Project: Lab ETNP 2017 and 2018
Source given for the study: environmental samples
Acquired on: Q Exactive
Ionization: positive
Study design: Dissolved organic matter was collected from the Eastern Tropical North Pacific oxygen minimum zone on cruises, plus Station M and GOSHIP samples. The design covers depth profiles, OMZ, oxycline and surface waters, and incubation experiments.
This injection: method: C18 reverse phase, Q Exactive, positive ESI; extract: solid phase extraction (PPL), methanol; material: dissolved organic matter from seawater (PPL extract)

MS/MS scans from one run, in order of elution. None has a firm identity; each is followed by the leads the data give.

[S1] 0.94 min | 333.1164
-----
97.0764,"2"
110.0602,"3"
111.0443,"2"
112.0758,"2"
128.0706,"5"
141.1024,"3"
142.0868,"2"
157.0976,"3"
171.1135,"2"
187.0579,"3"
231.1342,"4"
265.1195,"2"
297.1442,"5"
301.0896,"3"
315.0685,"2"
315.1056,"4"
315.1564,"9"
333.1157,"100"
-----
Tentative composition C12H22NaO9+. This scan alone may not settle the call.

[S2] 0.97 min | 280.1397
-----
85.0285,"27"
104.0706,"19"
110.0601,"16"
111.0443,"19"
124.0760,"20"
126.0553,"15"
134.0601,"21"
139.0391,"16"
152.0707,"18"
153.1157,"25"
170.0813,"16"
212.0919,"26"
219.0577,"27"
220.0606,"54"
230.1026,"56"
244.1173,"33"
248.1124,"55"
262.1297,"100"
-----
C11H22NO7+; most likely C11H21NO7 as [M+H]+. No structure assigned.
Assigned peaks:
85.0285 = C4H5O2+ (C7H17NO5 lost)
104.0706 = C4H10NO2+ (C7H12O5 lost)
110.0601 = C6H8NO+ (C5H14O6 lost)
111.0443 = C6H7O2+ (C5H15NO5 lost)
124.0760 = C7H10NO+ (C4H12O6 lost)
126.0553 = C6H8NO2+ (C5H14O5 lost)
134.0601 = C8H8NO+ (C3H14O6 lost)
139.0391 = C7H7O3+ (C4H15NO4 lost)
152.0707 = C8H10NO2+ (C3H12O5 lost)
170.0813 = C8H12NO3+ (C3H10O4 lost)
212.0919 = C10H14NO4+ (CH8O3 lost)
230.1026 = C10H16NO5+ (CH6O2 lost)
244.1173 = C11H18NO5+ (2 H2O lost)
248.1124 = C10H18NO6+ (CH4O lost)
262.1297 = C11H20NO6+ (H2O lost)

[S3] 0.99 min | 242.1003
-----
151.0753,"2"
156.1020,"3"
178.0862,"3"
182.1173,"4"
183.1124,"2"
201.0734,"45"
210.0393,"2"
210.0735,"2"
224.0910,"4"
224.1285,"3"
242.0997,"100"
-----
Tentative composition C9H17NNaO5+. This scan alone may not settle the call.
Assigned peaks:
151.0753 = C9H11O2+ (H6NNaO3 lost)
156.1020 = C8H14NO2+ (CH3NaO3 lost)
201.0734 = C7H14NaO5+ (C2H3N lost)
210.0735 = C8H13NNaO4+ (CH4O lost)
242.0997 = C9H17NNaO5+ (precursor)
